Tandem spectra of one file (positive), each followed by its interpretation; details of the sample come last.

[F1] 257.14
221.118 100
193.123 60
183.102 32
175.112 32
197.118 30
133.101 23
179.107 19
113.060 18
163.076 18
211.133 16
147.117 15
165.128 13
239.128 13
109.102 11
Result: By mass alone: 147.117 C11H15+, 133.101 C10H13+, 113.060 C6H9O2+, 109.102 C8H13+. Elutes at 26.4 min.

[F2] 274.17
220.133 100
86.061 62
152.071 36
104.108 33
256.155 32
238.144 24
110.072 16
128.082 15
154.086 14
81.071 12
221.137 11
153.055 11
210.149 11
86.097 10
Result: By mass alone: 128.082 C5H10N3O+, 110.072 C5H8N3+, 104.108 C5H14NO+, 86.097 C5H12N+, 86.061 C4H8NO+, 81.071 C6H9+. Commonly read as 110.072 (histidine immonium), 104.108 (choline), though other structures fit. Elutes at 26.5 min.

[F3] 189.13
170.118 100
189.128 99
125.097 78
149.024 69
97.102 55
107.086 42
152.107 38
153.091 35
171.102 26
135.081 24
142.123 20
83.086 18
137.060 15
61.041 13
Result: By mass alone: 97.102 C7H13+, 83.086 C6H11+. Elutes at 26.6 min.

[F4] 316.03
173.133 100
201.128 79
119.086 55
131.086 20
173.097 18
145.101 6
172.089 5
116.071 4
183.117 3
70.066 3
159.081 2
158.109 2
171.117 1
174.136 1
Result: No confident match or formula. Elutes at 26.7 min.

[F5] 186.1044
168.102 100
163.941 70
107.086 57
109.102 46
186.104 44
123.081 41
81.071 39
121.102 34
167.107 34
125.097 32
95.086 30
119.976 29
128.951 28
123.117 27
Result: By mass alone: 123.117 C9H15+, 121.102 C9H13+, 109.102 C8H13+, 107.086 C8H11+, 95.086 C7H11+, 81.071 C6H9+. Elutes at 26.7 min.

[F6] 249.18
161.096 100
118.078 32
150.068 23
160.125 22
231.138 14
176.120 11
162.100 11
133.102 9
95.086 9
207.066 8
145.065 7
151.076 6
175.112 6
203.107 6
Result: No confident match or formula. Elutes at 26.7 min.

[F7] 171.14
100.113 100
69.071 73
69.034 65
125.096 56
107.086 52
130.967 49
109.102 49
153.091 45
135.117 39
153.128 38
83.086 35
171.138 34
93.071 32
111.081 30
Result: By mass alone: 125.096 C8H13O+, 111.081 C7H11O+, 109.102 C8H13+, 83.086 C6H11+, 69.071 C5H9+, 69.034 C4H5O+. Elutes at 26.7 min.

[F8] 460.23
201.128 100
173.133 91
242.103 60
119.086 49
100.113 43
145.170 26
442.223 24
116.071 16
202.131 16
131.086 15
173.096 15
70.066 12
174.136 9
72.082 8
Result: By mass alone: 145.170 C8H21N2+, 131.086 C10H11+, 119.086 C9H11+, 116.071 C5H10NO2+, 100.113 C6H14N+, 72.082 C4H10N+, 70.066 C4H8N+. Elutes at 26.8 min.

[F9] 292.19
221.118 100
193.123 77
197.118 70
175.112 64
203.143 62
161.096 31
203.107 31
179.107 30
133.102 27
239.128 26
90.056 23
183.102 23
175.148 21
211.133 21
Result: By mass alone: 133.102 C10H13+, 90.056 C3H8NO2+. Elutes at 26.8 min.

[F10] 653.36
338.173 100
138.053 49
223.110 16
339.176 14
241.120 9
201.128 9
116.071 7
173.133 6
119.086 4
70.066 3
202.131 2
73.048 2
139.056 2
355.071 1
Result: By mass alone: 116.071 C5H10NO2+. Elutes at 26.8 min.

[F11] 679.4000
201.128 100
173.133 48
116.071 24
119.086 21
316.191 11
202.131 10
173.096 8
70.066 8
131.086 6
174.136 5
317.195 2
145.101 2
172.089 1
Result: By mass alone: 131.086 C10H11+, 119.086 C9H11+, 116.071 C5H10NO2+, 70.066 C4H8N+. Elutes at 26.8 min.

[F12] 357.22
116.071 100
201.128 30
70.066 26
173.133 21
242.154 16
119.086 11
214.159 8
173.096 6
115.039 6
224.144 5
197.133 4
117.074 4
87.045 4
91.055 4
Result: By mass alone: 119.086 C9H11+, 116.071 C5H10NO2+, 115.039 C5H7O3+, 70.066 C4H8N+. Commonly read as 70.066 (proline immonium), though other structures fit. Elutes at 26.8 min.

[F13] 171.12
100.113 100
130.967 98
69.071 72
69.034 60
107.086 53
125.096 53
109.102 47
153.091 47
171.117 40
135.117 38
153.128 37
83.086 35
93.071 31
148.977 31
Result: By mass alone: 109.102 C8H13+, 83.086 C6H11+, 69.071 C5H9+. Elutes at 26.8 min.

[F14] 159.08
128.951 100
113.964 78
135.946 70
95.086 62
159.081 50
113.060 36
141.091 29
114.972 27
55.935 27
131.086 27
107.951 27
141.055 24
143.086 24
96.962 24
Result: By mass alone: 143.086 C11H11+, 131.086 C10H11+, 95.086 C7H11+. Elutes at 26.9 min.

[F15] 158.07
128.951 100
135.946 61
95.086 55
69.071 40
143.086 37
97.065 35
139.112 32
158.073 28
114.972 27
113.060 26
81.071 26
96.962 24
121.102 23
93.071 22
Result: By mass alone: 113.060 C6H9O2+, 97.065 C6H9O+, 95.086 C7H11+, 93.071 C7H9+, 81.071 C6H9+. Elutes at 26.9 min.

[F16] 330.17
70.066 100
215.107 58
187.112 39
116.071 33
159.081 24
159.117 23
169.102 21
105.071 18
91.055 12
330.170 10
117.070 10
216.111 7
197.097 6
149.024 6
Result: By mass alone: 169.102 C13H13+, 159.117 C12H15+, 117.070 C9H9+, 116.071 C5H10NO2+, 105.071 C8H9+, 91.055 C7H7+, 70.066 C4H8N+. Commonly read as 70.066 (proline immonium), though other structures fit. Elutes at 26.9 min.

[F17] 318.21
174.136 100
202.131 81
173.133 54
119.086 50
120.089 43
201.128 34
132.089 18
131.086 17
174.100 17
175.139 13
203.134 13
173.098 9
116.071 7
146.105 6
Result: By mass alone: 116.071 C5H10NO2+. Elutes at 26.9 min.

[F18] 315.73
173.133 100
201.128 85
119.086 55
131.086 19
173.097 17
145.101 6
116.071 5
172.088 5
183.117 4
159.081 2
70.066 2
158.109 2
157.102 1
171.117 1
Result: Unassigned. Elutes at 26.9 min.

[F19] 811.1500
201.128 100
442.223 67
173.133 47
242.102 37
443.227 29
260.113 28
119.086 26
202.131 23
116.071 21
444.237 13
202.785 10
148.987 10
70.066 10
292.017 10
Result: By mass alone: 119.086 C9H11+, 116.071 C5H10NO2+, 70.066 C4H8N+. Elutes at 26.9 min.

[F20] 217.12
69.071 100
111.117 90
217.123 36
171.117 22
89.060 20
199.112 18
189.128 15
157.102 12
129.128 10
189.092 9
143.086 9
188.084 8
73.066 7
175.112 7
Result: By mass alone: 143.086 C11H11+, 129.128 C8H17O+, 111.117 C8H15+, 89.060 C4H9O2+, 73.066 C4H9O+, 69.071 C5H9+. Commonly read as 89.060 (polyethylene glycol unit), though other structures fit. Elutes at 26.9 min.

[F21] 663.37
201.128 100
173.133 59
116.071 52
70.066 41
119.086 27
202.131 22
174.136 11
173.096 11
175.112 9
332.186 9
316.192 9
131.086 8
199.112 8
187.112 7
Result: By mass alone: 131.086 C10H11+, 119.086 C9H11+, 116.071 C5H10NO2+, 70.066 C4H8N+. Commonly read as 70.066 (proline immonium), though other structures fit. Elutes at 27.0 min.

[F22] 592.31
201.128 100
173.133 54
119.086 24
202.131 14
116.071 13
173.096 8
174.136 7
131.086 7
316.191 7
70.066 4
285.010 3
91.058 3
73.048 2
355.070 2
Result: By mass alone: 131.086 C10H11+, 119.086 C9H11+, 116.071 C5H10NO2+. Elutes at 27.0 min.

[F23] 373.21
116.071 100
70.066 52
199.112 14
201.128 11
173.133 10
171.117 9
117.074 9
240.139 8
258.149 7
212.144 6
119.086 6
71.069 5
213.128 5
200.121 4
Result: By mass alone: 171.117 C13H15+, 119.086 C9H11+, 116.071 C5H10NO2+, 70.066 C4H8N+. Commonly read as 70.066 (proline immonium), though other structures fit. Elutes at 27.0 min.

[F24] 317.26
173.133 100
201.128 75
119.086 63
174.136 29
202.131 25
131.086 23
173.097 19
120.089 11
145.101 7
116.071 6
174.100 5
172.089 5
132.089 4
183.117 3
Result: By mass alone: 145.101 C11H13+, 131.086 C10H11+, 119.086 C9H11+, 116.071 C5H10NO2+. Elutes at 27.0 min.

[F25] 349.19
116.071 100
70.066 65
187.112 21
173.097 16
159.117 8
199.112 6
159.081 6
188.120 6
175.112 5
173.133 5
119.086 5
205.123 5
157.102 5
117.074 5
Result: By mass alone: 159.117 C12H15+, 116.071 C5H10NO2+, 70.066 C4H8N+. Commonly read as 70.066 (proline immonium), though other structures fit. Elutes at 27.0 min.

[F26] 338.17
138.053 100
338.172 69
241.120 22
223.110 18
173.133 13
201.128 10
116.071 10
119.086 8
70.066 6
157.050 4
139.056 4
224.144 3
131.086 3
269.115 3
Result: By mass alone: 119.086 C9H11+, 116.071 C5H10NO2+, 70.066 C4H8N+. Elutes at 27.1 min.

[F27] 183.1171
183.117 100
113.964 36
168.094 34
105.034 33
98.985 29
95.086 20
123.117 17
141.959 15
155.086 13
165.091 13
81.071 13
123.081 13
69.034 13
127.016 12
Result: By mass alone: 155.086 C12H11+, 95.086 C7H11+, 81.071 C6H9+. Elutes at 27.1 min.

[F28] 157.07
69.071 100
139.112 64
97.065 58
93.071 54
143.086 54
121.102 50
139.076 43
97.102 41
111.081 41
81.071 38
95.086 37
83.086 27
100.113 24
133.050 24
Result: By mass alone: 111.081 C7H11O+, 97.102 C7H13+, 97.065 C6H9O+, 95.086 C7H11+, 93.071 C7H9+, 83.086 C6H11+, 81.071 C6H9+, 69.071 C5H9+. Elutes at 27.2 min.

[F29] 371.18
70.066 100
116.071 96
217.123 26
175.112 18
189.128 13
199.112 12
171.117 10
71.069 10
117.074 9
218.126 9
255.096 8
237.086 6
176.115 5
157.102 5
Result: By mass alone: 171.117 C13H15+, 116.071 C5H10NO2+, 70.066 C4H8N+. Commonly read as 70.066 (proline immonium), though other structures fit. Elutes at 27.2 min.

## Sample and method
Organism: Aspergillus aculeatus
Mass spectrometer: Q Exactive
Study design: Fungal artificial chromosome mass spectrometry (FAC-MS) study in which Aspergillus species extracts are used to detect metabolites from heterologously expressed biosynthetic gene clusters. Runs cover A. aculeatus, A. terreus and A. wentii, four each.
Study: FAC-MS A terreus
MassIVE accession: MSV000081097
